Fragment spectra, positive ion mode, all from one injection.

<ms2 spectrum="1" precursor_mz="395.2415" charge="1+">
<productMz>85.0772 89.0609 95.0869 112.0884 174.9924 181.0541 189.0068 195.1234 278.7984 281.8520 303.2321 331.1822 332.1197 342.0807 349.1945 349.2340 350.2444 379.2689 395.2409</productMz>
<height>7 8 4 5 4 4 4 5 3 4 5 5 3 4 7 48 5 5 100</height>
<ann>"" "" "" "" "" "" "" "C8H19O5+" "" "" "C20H31O2+" "" "" "" "" "C19H34NaO4+" "" "" "C20H36NaO6+ precursor"</ann>
</ms2>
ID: Best ion formula, uncertain: C20H36NaO6+. A better scan would help confirm this. Retention 7.2 min.

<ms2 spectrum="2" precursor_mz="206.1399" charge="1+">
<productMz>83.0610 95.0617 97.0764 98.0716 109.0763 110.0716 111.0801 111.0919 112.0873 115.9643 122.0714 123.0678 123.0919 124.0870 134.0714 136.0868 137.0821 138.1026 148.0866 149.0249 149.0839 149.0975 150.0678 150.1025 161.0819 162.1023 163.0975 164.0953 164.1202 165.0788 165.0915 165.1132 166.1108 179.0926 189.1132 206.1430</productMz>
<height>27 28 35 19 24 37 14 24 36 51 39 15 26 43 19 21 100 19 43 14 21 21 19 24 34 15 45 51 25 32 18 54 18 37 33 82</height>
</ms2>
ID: Precursor loses NH3 to 189.1132, C2H7N to 161.0819. Fragments with one fitting formula: 162.1023 C9H12N3+, 150.1025 C8H12N3+, 148.0866 C8H10N3+, 138.1026 C7H12N3+, 137.0821 C6H9N4+, 136.0868 C7H10N3+, 134.0714 C7H8N3+, 124.0870 C6H10N3+, 122.0714 C6H8N3+, 111.0919 C6H11N2+, 109.0763 C6H9N2+, 97.0764 C5H9N2+, 83.0610 C4H7N2+. No formula scored well. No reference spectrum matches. Retention 7.2 min.

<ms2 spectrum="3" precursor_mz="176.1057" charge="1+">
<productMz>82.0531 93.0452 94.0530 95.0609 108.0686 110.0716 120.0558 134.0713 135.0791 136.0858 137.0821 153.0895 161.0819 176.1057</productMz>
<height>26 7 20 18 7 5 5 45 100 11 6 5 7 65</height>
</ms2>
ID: Fragments with one fitting formula: 137.0821 C6H9N4+, 134.0713 C7H8N3+. No formula scored well. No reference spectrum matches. Retention 7.2 min.

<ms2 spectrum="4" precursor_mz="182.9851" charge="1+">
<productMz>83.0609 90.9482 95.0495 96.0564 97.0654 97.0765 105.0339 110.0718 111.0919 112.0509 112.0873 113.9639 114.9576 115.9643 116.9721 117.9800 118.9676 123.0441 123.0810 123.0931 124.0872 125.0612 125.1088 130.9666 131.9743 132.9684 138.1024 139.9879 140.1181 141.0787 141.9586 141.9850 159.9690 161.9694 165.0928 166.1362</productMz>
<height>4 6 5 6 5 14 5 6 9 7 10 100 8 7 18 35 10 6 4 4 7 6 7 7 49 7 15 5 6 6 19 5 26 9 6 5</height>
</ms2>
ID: Reads as inorganic or metal-containing ion. Retention 7.2 min.

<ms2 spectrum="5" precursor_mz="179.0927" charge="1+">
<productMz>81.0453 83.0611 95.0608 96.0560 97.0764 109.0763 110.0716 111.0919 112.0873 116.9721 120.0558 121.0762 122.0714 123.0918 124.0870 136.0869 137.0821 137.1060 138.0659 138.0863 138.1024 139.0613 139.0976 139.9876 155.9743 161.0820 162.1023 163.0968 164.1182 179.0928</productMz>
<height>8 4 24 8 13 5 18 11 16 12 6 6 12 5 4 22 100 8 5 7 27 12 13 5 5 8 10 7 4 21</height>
<ann>"C4H5N2+" "C4H7N2+" "C5H7N2+" "C4H6N3+" "C5H9N2+" "C6H9N2+" "C5H8N3+" "C6H11N2+" "C5H10N3+" "" "C6H6N3+" "C7H9N2+" "C6H8N3+" "" "C6H10N3+" "C7H10N3+" "C6H9N4+" "" "C6H8N3O+" "" "" "C5H7N4O+" "" "" "" "C8H9N4+" "" "" "" "C8H11N4O+ precursor"</ann>
</ms2>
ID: Ion C8H11N4O+, likely [M+H]+ of C8H10N4O; structure open. Retention 7.2 min.

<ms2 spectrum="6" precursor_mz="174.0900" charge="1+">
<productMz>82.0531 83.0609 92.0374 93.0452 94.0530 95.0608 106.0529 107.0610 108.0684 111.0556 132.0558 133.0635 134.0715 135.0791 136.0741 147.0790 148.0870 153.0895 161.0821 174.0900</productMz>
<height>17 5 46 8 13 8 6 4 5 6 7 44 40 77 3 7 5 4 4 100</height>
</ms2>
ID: Fragments with one fitting formula: 132.0558 C7H6N3+, 95.0608 C5H7N2+. No formula scored well. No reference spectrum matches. Retention 7.3 min.

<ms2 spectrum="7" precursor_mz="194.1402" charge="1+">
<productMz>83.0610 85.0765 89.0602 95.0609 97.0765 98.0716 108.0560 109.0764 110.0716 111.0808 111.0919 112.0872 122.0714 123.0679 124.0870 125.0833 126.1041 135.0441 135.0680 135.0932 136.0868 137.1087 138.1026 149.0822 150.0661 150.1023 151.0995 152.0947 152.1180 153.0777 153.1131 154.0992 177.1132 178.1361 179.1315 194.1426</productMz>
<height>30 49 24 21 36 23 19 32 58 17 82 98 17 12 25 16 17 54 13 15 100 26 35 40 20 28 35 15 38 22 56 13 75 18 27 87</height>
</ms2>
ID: Precursor loses NH3 to 177.1132, C2H7N to 149.0822. Ranked ion formulas (unconfirmed): C9H16N5+ (score 0.84, explains 79%). Top candidate: [M+H]+ of C9H15N5. If C9H16N5+: fragment formulas: 153.1131 C7H13N4+, 152.1180 C8H14N3+, 150.1023 C8H12N3+, 149.0822 C7H9N4+, 138.1026 C7H12N3+, 136.0868 C7H10N3+, 124.0870 C6H10N3+, 122.0714 C6H8N3+, 112.0872 C5H10N3+, 111.0919 C6H11N2+, 110.0716 C5H8N3+, 109.0764 C6H9N2+, 108.0560 C5H6N3+, 98.0716 C4H8N3+, 97.0765 C5H9N2+, 95.0609 C5H7N2+, 85.0765 C4H9N2+, 83.0610 C4H7N2+. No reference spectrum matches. Retention 7.3 min.

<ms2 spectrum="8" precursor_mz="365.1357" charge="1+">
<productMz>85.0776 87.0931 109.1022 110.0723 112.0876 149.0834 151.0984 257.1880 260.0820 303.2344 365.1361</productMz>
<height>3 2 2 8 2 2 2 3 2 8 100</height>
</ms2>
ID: Best ion formula, uncertain: C20H22NaO5+. Another ion of the same compound would help confirm this. Retention 7.3 min.

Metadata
Source given for the study: drinking fountain
MS platform: Q Exactive
Preparation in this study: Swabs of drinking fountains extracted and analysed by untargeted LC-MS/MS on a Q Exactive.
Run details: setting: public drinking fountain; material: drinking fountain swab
Study: Wide MS Course Human Habitat Group 5
